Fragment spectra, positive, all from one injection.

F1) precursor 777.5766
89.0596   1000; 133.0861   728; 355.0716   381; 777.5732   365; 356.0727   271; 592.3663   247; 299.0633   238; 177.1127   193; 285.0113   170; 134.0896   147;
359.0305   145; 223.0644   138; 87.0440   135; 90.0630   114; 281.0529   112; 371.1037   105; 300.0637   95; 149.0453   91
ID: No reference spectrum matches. Formula: undetermined. By mass alone: 89.0596 C4H9O2+, 87.0440 C4H7O2+. Often a marker: 89.0596 (polyethylene glycol unit); isomers are possible. Observed at 11.4 min.

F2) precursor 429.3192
429.3194   1000 C22H46NaO6+ (precursor); 165.0908   387 C10H13O2+; 73.0465   155; 338.3422   139; 149.0446   108 C5H9O5+; 91.0571   77; 163.1115   66 C11H15O+; 205.1218   61; 359.0301   54; 69.0696   50 C5H9+;
109.1013   44 C8H13+; 81.0695   44 C6H9+; 191.1068   42; 341.0173   33; 95.0855   33 C7H11+; 167.0557   33 C5H11O6+; 177.0911   31; 149.0957   30 C10H13O+
ID: [M+Na]+ of C22H46O6; a weak lead is Laureth-5, CCCCCCCCCCCCOCCOCCOCCOCCOCCO or something close to it. Likely class: Organooxygen compounds. Another ion of the same compound would help confirm this. (p = 0.64). Observed at 11.4 min.

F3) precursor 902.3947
885.3658   1000 C53H59O8P2+ (loss of NH3); 119.0846   829 C9H11+; 767.2877   416 C44H49O8P2+ (loss of C9H13N); 689.2410   368 C38H43O8P2+; 807.3197   304 C47H53O8P2+ (loss of C6H9N); 649.2105   282; 571.1636   181; 377.0551   120; 729.2728   95 C41H47O8P2+ (loss of C12H15N); 611.1945   73;
495.1318   58; 455.1019   39; 531.1296   32; 337.0226   30; 493.1147   25; 453.0849   24
ID: Tentative composition C53H62NO8P2+. Another ion of the same compound would help confirm this. (p = 0.68). Observed at 11.5 min.

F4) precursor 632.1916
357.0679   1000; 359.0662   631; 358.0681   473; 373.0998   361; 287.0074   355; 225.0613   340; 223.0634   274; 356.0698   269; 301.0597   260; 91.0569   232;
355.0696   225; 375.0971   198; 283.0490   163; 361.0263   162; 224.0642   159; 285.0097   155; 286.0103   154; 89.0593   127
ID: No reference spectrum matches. Formula: undetermined. By mass alone: 89.0593 C4H9O2+. Observed at 11.5 min.

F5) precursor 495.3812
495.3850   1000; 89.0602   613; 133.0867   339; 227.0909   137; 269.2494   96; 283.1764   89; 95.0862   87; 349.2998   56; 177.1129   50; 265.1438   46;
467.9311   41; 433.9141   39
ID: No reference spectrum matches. Ranked ion formulas (unconfirmed): C26H56O6P+ (score 0.49, explains 73%). By mass alone: 95.0862 C7H11+, 89.0602 C4H9O2+. Often a marker: 89.0602 (polyethylene glycol unit); isomers are possible. Observed at 11.5 min.

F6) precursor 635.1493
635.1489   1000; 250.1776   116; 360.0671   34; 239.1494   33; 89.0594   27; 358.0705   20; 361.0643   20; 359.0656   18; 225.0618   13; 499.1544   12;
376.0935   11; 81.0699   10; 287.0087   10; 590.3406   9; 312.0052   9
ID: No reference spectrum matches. Formula: undetermined. By mass alone: 89.0594 C4H9O2+, 81.0699 C6H9+. Often a marker: 89.0594 (polyethylene glycol unit); isomers are possible. Observed at 11.6 min.

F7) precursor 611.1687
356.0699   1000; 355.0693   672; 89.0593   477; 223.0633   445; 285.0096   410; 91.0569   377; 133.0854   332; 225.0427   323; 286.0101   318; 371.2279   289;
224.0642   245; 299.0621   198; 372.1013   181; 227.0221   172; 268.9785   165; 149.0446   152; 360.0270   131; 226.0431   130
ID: Likely siloxane background ion. A better scan would help confirm this. (p = 0.93). Observed at 11.6 min.

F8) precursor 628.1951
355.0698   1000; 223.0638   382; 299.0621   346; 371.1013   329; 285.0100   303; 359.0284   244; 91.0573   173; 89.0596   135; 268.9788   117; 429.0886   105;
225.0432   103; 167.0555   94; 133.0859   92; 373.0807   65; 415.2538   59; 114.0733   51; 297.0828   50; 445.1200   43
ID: Likely siloxane background ion. (p = 0.95). Observed at 11.6 min.

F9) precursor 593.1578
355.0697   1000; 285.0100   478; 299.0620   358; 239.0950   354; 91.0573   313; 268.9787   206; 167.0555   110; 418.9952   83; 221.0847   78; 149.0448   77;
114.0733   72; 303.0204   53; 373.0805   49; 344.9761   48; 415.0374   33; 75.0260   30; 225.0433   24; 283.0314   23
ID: Likely siloxane background ion. (p = 0.95). Observed at 11.6 min.

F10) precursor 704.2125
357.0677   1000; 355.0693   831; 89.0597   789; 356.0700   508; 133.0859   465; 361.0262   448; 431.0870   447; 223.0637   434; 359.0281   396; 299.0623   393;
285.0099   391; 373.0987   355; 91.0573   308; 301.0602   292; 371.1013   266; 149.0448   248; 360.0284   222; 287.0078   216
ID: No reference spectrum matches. Formula: undetermined. By mass alone: 89.0597 C4H9O2+. Often a marker: 89.0597 (polyethylene glycol unit); isomers are possible. Observed at 11.6 min.

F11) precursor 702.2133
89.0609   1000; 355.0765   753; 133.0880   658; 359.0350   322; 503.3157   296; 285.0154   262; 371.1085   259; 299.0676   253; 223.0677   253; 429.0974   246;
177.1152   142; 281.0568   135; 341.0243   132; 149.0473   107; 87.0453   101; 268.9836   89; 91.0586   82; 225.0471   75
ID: Likely siloxane background ion. A better scan would help confirm this. (p = 0.93). Observed at 11.6 min.

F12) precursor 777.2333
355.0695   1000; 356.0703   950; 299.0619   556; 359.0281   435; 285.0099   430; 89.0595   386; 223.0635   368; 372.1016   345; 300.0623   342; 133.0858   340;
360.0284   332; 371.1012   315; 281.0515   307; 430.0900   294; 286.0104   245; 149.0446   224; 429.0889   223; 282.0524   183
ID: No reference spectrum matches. Formula: undetermined. By mass alone: 89.0595 C4H9O2+. Often a marker: 89.0595 (polyethylene glycol unit); isomers are possible. Observed at 11.7 min.

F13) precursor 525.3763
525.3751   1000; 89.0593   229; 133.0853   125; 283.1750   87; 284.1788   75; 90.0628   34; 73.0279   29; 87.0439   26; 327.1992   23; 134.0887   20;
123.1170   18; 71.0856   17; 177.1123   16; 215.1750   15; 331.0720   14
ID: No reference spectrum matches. Formula: undetermined. By mass alone: 123.1170 C9H15+, 89.0593 C4H9O2+, 87.0439 C4H7O2+, 73.0279 C3H5O2+, 71.0856 C5H11+. Often a marker: 89.0593 (polyethylene glycol unit); isomers are possible. Observed at 11.7 min.

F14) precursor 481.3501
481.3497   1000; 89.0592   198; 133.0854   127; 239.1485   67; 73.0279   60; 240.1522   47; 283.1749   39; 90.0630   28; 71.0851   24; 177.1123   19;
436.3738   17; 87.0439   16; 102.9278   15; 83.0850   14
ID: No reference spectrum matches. Ranked ion formulas (unconfirmed): C23H49N2O8+ (score 0.12, explains 84%). By mass alone: 89.0592 C4H9O2+, 87.0439 C4H7O2+, 83.0850 C6H11+, 73.0279 C3H5O2+, 71.0851 C5H11+. Often a marker: 89.0592 (polyethylene glycol unit); isomers are possible. Observed at 11.7 min.

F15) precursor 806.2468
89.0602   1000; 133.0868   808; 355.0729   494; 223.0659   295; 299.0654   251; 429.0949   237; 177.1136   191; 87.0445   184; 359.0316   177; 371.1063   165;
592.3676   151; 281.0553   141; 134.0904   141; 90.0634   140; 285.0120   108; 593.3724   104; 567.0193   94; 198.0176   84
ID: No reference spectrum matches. Formula: undetermined. By mass alone: 89.0602 C4H9O2+, 87.0445 C4H7O2+. Often a marker: 89.0602 (polyethylene glycol unit); isomers are possible. Observed at 11.7 min.

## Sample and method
MS platform: Orbitrap ID-X
Method: Orbitrap ID-X LC-MS/MS
Run type: blank
Dataset: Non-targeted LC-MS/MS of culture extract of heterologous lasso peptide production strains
